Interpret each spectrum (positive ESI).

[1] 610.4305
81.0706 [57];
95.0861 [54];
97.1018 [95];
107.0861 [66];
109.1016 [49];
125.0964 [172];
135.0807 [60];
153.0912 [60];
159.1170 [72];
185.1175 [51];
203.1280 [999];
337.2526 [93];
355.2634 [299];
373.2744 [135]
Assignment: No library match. Formula: undetermined. By mass alone: 159.1170 C12H15+, 135.0807 C9H11O+, 125.0964 C8H13O+, 107.0861 C8H11+, 97.1018 C7H13+, 95.0861 C7H11+, 81.0706 C6H9+. RT 9.6 min.

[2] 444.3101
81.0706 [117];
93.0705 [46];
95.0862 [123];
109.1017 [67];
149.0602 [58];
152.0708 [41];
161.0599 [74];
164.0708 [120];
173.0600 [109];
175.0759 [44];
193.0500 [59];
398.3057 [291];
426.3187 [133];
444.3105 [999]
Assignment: Ion formula probably C27H42NO4+. RT 9.0 min.
Peak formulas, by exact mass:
81.0706 = C6H9+
93.0705 = C7H9+
95.0862 = C7H11+
109.1017 = C8H13+
149.0602 = C9H9O2+
152.0708 = C8H10NO2+
161.0599 = C10H9O2+
164.0708 = C9H10NO2+
173.0600 = C11H9O2+
175.0759 = C11H11O2+
193.0500 = C10H9O4+
398.3057 = C26H40NO2+ loss of CH2O2
444.3105 = precursor
Possible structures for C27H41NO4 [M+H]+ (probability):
0.10 CCC=CCC=CCC=CCCCCCCCCNC(Cc1ccc(O)c(O)c1)C(=O)O (in silico)
0.90 other

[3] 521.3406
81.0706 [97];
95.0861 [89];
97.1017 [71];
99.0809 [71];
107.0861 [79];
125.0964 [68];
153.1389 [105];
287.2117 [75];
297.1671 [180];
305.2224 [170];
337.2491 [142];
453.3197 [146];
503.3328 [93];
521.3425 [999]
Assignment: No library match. Formula: undetermined. By mass alone: 153.1389 C9H17N2+, 125.0964 C8H13O+, 107.0861 C8H11+, 99.0809 C6H11O+, 97.1017 C7H13+, 95.0861 C7H11+, 81.0706 C6H9+. RT 9.5 min.

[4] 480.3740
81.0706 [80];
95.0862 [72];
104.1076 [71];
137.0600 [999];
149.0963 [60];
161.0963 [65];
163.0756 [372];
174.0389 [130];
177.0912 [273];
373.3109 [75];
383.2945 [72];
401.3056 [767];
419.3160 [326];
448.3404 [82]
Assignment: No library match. Formula: undetermined. By mass alone: 104.1076 C5H14NO+, 95.0862 C7H11+, 81.0706 C6H9+. RT 8.9 min.

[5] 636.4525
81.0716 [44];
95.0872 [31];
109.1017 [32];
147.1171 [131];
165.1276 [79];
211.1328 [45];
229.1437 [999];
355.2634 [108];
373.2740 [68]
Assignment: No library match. Formula candidates: C33H68NO6P2+ (score 0.32, explains 92%). By mass alone: 147.1171 C11H15+. RT 9.4 min.

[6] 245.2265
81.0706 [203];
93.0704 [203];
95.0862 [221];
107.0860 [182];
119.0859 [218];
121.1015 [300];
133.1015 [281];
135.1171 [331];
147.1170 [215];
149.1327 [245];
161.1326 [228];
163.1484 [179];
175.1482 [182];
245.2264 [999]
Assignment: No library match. Formula: undetermined. By mass alone: 163.1484 C12H19+, 161.1326 C12H17+, 149.1327 C11H17+, 147.1170 C11H15+, 135.1171 C10H15+, 133.1015 C10H13+, 121.1015 C9H13+, 119.0859 C9H11+, 107.0860 C8H11+, 95.0862 C7H11+, 93.0704 C7H9+, 81.0706 C6H9+. RT 9.5 min.

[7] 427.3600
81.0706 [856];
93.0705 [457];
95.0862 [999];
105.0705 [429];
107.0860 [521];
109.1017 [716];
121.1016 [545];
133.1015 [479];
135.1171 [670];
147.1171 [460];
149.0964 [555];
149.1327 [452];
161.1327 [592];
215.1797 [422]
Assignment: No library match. Formula candidates: C26H51O2S+ (score 0.31, explains 100%). By mass alone: 161.1327 C12H17+, 149.1327 C11H17+, 149.0964 C10H13O+, 147.1171 C11H15+, 135.1171 C10H15+, 133.1015 C10H13+, 121.1016 C9H13+, 109.1017 C8H13+, 107.0860 C8H11+, 105.0705 C8H9+, 95.0862 C7H11+, 93.0705 C7H9+, 81.0706 C6H9+. RT 9.4 min.

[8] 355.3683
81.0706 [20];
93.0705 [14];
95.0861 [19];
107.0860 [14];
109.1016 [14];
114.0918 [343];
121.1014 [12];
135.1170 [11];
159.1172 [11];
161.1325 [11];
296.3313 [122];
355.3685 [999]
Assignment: Likely CCCCCCCCCCCCCCCCNCCCCNC(C)=O or a close isomer (C22H46N2O, [M+H]+). Class: Carboximidic acids and derivatives. RT 9.2 min.
Peak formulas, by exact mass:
81.0706 = C6H9+
93.0705 = C7H9+
95.0861 = C7H11+
107.0860 = C8H11+
109.1016 = C8H13+
114.0918 = C6H12NO+
296.3313 = C20H42N+ loss of C2H5NO
355.3685 = precursor
Possible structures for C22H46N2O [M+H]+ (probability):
0.76 CCCCCCCCCCCCCCCCNCCCCNC(C)=O
0.24 other

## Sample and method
Organism: Mus musculus
Acquired on: Q Exactive
Preparation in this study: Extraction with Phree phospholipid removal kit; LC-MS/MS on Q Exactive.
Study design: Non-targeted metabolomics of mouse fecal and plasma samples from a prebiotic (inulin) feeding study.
Treatment: inulin prebiotic
Extract: Phree phospholipid removal kit
Material: feces
Data set: Plasma and Fecal Samples
Tags: metabolomics, plasma
Repository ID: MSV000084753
